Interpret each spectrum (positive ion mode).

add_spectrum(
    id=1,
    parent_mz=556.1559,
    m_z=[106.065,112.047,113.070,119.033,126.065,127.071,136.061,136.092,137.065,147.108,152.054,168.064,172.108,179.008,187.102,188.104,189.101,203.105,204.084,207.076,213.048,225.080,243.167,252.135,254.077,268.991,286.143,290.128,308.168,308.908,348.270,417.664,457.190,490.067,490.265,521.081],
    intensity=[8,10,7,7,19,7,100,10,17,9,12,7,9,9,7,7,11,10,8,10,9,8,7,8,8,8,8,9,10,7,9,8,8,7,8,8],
    label=["C7H8N+","","C5H9N2O+","C4H7O4+","C5H8N3O+","","C5H6N5+","","","","","","C7H14N3O2+","","","","","","","","","","","","","","","","","","","","","","",""]
)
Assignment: Best ion formula, uncertain: C20H27N7O10P+. This scan alone may not settle the call. Observed at 2.5 min.
Structure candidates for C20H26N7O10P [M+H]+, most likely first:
  Cc1cn(C2CC(OP(=O)(O)OCC3OC(n4cnc5c(N)ncnc54)CC3O)C(CO)O2)c(=O)[nH]c1=O (0.24)
  Cc1cn(C2CC(O)C(COP(=O)(O)OCC3OC(n4cnc5c(N)ncnc54)CC3O)O2)c(=O)[nH]c1=O (0.04)
  Cc1cn(C2CC(O)C(COP(=O)(O)OC3CC(n4cnc5c(N)ncnc54)OC3CO)O2)c(=O)[nH]c1=O (0.03)
  other (0.69)

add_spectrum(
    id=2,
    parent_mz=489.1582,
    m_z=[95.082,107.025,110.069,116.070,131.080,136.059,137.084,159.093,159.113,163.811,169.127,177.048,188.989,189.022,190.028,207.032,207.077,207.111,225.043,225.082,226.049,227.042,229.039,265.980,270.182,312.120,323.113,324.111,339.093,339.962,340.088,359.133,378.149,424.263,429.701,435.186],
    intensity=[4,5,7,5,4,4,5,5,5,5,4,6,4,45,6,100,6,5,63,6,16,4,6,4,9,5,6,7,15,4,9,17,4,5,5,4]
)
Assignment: Reads as siloxane background ion. Observed at 3.9 min.

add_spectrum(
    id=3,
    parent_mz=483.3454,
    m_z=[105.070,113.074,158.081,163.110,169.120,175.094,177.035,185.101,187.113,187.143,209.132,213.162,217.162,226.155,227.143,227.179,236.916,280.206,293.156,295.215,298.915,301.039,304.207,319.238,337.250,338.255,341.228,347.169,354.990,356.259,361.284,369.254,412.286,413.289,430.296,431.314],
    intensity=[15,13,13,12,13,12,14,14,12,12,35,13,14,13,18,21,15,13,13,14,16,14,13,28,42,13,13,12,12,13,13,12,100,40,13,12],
    label=["C8H9+","","C7H12NO3+","","","","","","","C9H19N2O2+","C16H17+","","","","C16H19O+","C17H23+","","","","C17H29NO3+•","","","","C19H31N2O2+","","","","","","C23H34NO2+","C22H37N2O2+","C23H33N2O2+","C26H38NO3+ (loss of H9NO3)","","C26H40NO4+ (loss of 2 H2O + NH3)",""]
)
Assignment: [M+NH4]+ of C26H43NO6; a weak lead is glycocholic acid, CC(CCC(=O)NCC(=O)O)C1CCC2C3C(O)CC4CC(O)CCC4(C)C3CC(O)C12C or something close to it. Observed at 4.5 min.
Structure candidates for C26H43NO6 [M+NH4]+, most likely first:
  glycocholic acid, CC(CCC(=O)NCC(=O)O)C1CCC2C3C(O)CC4CC(O)CCC4(C)C3CC(O)C12C (0.18)
  CC(CCC(=O)NCC(=O)O)C1CCC2C3CC(O)C4CC(O)CCC4(C)C3CC(O)C12C (0.04)
  other (0.78)

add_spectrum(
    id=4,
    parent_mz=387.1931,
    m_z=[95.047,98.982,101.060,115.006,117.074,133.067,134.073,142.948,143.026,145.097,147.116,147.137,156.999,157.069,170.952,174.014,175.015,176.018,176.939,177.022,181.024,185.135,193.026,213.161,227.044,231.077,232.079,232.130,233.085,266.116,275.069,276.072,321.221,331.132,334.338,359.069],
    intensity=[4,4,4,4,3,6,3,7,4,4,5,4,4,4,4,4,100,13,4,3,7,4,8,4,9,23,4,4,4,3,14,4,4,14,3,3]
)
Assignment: Best ion formula, uncertain: C21H27N2O5+. This scan alone may not settle the call. Observed at 5.5 min.

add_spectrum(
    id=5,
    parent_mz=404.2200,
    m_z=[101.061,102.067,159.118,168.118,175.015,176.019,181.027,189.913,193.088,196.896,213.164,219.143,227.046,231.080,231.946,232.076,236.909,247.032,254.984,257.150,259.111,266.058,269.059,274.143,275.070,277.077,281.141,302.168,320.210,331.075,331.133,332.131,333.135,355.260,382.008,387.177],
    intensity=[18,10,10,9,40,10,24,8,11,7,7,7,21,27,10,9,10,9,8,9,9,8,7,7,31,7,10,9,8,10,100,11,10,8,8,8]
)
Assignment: Best ion formula, uncertain: C21H30N3O5+. This scan alone may not settle the call. Some main peaks are unassigned, so the spectrum may be mixed. Observed at 5.5 min.

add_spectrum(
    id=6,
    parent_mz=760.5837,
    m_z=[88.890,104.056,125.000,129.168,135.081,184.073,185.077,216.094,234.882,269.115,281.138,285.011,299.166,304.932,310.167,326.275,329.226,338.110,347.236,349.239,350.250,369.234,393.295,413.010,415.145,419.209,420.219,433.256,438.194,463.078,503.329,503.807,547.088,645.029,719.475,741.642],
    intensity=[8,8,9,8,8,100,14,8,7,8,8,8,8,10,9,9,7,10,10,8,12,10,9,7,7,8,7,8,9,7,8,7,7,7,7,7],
    label=["","","C2H6O4P+","","C9H11O+","C5H15NO4P+","","","","C10H22O6P+","C15H21O5+","","","","","","","","","","C24H32NO+","","","","","","","","","","","","","","",""]
)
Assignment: Ion C42H83NO8P+, likely [M+H]+ of C42H82NO8P; structure open. Observed at 5.8 min.

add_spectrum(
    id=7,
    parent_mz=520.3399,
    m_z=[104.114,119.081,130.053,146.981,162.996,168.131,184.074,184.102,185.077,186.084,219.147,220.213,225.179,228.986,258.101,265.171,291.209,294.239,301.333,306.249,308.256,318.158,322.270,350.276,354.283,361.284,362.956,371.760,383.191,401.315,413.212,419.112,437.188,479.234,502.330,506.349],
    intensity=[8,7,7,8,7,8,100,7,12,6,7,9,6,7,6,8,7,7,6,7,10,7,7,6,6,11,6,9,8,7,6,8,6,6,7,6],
    label=["","","","","","","C5H15NO4P+","","","","","","","","","","C15H32O3P+","","","","","","","","","C20H42O3P+","","","","C23H46O3P+","","","","","C26H49NO6P+ (loss of H2O)",""]
)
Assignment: Tentatively the lipid LPC 18:2 (C26H50NO7P, [M+H]+). Observed at 5.9 min.

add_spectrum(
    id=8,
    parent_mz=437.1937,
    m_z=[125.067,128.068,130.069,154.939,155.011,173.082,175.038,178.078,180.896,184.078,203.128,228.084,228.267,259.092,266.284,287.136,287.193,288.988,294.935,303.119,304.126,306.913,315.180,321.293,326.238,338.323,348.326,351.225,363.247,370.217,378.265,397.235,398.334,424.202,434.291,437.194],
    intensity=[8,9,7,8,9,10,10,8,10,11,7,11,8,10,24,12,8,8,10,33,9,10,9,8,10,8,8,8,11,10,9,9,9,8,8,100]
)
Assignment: Best ion formula, uncertain: C24H30NaO6+. Observed at 6.1 min.

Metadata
Study organism: Pseudomonas aeruginosa group
Mass spectrometer: maXis
Study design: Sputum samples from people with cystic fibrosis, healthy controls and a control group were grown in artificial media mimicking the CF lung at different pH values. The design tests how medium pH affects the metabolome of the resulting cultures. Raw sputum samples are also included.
This injection: setting: pH 6.5; material: sputum culture in artificial CF medium; health: cystic fibrosis
Data set: WinCF pH Experiments
